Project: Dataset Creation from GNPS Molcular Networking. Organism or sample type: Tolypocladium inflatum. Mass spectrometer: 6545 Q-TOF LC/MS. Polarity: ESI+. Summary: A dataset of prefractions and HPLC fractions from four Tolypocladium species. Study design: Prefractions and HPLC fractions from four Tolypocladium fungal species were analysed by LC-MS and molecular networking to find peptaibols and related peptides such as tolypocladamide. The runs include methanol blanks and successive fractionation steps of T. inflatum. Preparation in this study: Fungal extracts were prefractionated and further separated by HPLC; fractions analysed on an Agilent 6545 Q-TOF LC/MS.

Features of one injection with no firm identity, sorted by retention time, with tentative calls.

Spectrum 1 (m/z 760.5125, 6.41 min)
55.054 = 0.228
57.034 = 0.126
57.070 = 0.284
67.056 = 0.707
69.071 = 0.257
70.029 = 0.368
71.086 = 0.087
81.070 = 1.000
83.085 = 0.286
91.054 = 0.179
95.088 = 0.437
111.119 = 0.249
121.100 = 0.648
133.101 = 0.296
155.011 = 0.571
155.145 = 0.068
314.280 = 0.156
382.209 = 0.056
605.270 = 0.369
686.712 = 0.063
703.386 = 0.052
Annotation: Tentative composition C40H75NO10P+. Confidence 0.81.
Fragment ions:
  55.054 = C4H7+
  57.034 = C3H5O+
  57.070 = C4H9+
  69.071 = C5H9+
  71.086 = C5H11+
  81.070 = C6H9+
  83.085 = C6H11+
  91.054 = C7H7+
  133.101 = C10H13+
  155.011 = C3H8O5P+

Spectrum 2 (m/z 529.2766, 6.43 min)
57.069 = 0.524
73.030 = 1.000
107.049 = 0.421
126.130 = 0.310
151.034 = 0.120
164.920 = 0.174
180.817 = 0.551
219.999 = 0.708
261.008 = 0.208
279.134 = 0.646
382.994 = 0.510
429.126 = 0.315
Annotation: Low-mass fragments fit 107.049 C7H7O+, 57.069 C4H9+.

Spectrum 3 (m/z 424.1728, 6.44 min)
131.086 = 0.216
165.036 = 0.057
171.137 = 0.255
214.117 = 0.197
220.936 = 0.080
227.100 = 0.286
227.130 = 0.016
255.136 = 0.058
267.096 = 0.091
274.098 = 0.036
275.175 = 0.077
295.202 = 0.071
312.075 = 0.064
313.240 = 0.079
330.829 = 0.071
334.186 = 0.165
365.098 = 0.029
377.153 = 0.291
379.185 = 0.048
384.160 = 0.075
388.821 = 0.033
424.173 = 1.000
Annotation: Neutral losses: C3H9N to 365.098. Low-mass fragments fit 131.086 C10H11+.

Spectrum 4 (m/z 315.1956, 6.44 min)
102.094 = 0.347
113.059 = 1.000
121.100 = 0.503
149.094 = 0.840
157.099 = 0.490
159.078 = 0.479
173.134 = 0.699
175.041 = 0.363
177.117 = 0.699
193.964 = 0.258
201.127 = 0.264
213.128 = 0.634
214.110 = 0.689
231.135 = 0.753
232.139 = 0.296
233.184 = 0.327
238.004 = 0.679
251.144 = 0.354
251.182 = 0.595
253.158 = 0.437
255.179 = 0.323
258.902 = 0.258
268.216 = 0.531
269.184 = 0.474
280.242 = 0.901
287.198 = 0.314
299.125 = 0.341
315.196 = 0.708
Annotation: Ion C20H27O3+, likely [M+H]+ of C20H26O3; structure open. Much of the strong signal is not assigned to this ion.

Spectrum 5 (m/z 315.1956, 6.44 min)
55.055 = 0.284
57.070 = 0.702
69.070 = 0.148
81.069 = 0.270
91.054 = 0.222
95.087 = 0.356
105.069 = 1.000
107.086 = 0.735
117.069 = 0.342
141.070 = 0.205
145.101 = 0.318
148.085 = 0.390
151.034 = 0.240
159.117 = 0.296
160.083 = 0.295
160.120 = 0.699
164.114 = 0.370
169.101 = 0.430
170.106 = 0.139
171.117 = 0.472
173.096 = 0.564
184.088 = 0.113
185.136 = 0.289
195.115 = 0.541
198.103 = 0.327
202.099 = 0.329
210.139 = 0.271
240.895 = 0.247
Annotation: Tentative composition C20H27O3+.

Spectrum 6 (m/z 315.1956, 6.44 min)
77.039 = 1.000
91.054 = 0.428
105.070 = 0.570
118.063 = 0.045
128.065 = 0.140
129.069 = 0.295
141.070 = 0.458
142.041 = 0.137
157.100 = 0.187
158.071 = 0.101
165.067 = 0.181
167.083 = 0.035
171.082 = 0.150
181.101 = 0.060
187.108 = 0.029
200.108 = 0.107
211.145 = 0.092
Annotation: Ion C20H27O3+, likely [M+H]+ of C20H26O3; structure open. Confidence 0.72.
Fragment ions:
  77.039 = C6H5+
  91.054 = C7H7+
  105.070 = C8H9+
  141.070 = C11H9+
  142.041 = C10H6O+•
  181.101 = C14H13+

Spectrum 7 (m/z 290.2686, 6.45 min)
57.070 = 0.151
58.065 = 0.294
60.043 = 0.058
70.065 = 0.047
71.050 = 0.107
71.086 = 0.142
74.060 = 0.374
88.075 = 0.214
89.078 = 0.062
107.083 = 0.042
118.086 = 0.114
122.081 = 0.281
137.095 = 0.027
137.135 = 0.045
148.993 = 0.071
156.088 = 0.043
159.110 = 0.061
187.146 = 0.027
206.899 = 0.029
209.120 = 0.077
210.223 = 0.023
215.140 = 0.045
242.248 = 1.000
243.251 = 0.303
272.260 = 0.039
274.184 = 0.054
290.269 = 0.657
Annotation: [M+H]+ of C16H35NO3; a weak lead is N,N-bis(2-hydroxyethyl)dodecan-1-amine oxide, CCCCCCCCCCCC[N+]([O-])(CCO)CCO or something close to it. Confidence 0.51.
Fragment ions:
  57.070 = C4H9+
  58.065 = C3H8N+
  70.065 = C4H8N+
  71.050 = C4H7O+
  71.086 = C5H11+
  74.060 = C3H8NO+
  88.075 = C4H10NO+
  118.086 = C5H12NO2+
  122.081 = C4H12NO3+
  242.248 = C15H32NO+ (loss of CH4O2)
  290.269 = precursor
Candidates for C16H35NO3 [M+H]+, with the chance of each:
  N,N-bis(2-hydroxyethyl)dodecan-1-amine oxide, CCCCCCCCCCCC[N+]([O-])(CCO)CCO (40%)
  none of these (60%)

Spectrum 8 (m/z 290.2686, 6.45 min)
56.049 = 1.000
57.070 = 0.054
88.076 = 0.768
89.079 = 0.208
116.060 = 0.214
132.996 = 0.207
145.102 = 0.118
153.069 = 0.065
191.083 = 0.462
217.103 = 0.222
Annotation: Ion C16H36NO3+, likely [M+H]+ of C16H35NO3; structure open. This scan alone may not settle the call. Confidence 0.84.
Fragment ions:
  56.049 = C3H6N+
  57.070 = C4H9+
  88.076 = C4H10NO+
Candidates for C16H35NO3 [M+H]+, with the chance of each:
  N,N-bis(2-hydroxyethyl)dodecan-1-amine oxide, CCCCCCCCCCCC[N+]([O-])(CCO)CCO (44%)
  none of these (56%)

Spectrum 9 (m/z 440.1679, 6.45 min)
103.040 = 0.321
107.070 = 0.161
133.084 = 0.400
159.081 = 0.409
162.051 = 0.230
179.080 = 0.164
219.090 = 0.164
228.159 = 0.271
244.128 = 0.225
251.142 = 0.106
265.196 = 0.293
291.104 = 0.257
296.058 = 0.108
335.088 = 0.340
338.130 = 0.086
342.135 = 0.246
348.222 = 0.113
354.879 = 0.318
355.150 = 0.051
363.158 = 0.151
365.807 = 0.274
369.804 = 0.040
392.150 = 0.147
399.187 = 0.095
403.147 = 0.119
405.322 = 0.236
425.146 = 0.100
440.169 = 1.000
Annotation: Tentative composition C22H27NNaO7+. This scan alone may not settle the call.

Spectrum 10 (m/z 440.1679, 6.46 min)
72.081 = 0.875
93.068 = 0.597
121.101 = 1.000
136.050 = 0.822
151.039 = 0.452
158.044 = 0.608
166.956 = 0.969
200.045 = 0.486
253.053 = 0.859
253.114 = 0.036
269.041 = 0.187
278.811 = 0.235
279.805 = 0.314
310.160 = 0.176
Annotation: Tentative composition C22H27NNaO7+. This scan alone may not settle the call. Confidence 0.77.
Fragment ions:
  72.081 = C4H10N+
  121.101 = C9H13+
  151.039 = C8H7O3+
  200.045 = C10H9NaO3+•

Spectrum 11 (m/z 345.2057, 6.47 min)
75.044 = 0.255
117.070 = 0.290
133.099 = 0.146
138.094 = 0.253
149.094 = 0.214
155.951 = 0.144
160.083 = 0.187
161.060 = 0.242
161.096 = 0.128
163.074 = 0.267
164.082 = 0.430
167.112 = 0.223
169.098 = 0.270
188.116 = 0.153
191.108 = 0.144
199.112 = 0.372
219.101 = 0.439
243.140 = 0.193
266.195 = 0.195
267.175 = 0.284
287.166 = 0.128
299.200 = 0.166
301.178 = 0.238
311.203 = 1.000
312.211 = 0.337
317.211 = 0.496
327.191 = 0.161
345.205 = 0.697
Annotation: Ion formula C21H29O4+; adduct and structure open. This scan alone may not settle the call.

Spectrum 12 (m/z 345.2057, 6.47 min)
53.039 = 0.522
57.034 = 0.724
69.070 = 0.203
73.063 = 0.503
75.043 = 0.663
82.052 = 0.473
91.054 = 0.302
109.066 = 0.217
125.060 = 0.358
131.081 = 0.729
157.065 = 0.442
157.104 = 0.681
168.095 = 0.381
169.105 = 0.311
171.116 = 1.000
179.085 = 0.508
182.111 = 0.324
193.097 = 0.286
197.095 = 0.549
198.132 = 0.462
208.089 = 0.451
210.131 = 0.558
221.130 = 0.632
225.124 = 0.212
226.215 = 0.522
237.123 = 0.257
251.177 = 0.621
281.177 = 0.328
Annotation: Ion formula C21H29O4+; adduct and structure open. This scan alone may not settle the call. Much of the strong signal is not assigned to this ion.

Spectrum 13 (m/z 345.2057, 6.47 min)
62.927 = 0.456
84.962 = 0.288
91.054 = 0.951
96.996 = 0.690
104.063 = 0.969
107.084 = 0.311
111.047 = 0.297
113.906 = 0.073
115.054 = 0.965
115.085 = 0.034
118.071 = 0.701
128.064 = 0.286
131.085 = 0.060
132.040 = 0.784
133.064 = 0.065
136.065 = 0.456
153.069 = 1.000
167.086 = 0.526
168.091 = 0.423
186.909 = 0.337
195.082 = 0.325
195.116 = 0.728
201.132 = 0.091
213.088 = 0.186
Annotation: Ion formula C21H29O4+; adduct and structure open. This scan alone may not settle the call. Much of the strong signal is not assigned to this ion.

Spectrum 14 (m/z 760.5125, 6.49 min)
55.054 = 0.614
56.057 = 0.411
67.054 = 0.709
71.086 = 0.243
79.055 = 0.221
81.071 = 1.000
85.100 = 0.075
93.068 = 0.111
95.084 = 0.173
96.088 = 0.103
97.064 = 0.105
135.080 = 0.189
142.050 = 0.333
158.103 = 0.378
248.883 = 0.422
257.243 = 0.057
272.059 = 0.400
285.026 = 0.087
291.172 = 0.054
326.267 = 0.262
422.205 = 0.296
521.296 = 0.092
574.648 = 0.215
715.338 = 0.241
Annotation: Tentative composition C40H75NO10P+. Confidence 0.74.
Fragment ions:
  55.054 = C4H7+
  67.054 = C5H7+
  71.086 = C5H11+
  81.071 = C6H9+
  97.064 = C6H9O+
  135.080 = C9H11O+
  291.172 = C14H28O4P+

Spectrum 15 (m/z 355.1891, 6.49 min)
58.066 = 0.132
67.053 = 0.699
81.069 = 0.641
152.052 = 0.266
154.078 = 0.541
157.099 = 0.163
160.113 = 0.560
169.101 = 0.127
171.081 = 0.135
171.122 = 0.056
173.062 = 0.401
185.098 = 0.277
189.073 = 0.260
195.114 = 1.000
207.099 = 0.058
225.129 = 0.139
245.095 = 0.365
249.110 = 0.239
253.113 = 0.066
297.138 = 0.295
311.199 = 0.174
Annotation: Tentative composition C20H28NaO4+. This scan alone may not settle the call. Confidence 0.67.
Fragment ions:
  67.053 = C5H7+
  81.069 = C6H9+
  154.078 = C12H10+•
  169.101 = C13H13+
  171.081 = C12H11O+
  207.099 = C10H16NaO3+
  249.110 = C12H18NaO4+
  311.199 = C19H28NaO2+ (loss of CO2)
Candidates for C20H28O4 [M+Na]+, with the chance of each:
  Marrubiin, CC1CC2OC(=O)C3(C)CCCC(C)(C23)C1(O)CCc1ccoc1 (10%)
  none of these (90%)

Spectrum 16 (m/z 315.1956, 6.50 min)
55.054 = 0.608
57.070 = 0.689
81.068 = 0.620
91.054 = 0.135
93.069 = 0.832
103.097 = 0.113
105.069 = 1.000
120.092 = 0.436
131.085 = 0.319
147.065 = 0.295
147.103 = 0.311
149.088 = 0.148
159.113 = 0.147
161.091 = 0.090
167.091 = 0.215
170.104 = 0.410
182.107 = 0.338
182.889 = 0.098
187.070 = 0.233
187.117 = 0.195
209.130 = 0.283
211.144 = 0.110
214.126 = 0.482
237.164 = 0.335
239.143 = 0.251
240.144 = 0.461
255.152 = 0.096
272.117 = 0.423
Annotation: Tentative composition C20H27O3+.

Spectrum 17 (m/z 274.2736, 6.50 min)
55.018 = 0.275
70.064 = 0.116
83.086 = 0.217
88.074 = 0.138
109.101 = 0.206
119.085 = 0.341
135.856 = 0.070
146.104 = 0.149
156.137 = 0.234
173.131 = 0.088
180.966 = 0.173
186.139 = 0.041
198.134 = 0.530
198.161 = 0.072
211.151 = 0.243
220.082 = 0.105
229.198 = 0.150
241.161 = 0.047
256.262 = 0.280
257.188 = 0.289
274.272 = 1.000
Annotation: Low-mass fragments fit 55.018 C3H3O+.

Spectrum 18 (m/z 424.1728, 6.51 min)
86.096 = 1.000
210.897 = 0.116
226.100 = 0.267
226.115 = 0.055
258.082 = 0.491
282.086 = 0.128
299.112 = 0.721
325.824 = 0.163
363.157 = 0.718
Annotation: Low-mass fragments fit 86.096 C5H12N+. Formula candidates: C17H31NO9P+ (81% of fragment height).

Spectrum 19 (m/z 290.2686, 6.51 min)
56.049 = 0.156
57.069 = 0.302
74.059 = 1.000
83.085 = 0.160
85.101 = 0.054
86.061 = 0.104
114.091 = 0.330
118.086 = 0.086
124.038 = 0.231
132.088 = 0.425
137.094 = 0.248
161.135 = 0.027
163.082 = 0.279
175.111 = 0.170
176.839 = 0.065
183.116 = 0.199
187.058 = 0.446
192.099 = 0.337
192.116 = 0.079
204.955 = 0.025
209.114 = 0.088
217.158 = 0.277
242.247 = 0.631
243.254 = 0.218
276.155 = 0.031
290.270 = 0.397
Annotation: Ion formula C16H36NO3+; adduct and structure open. This scan alone may not settle the call.
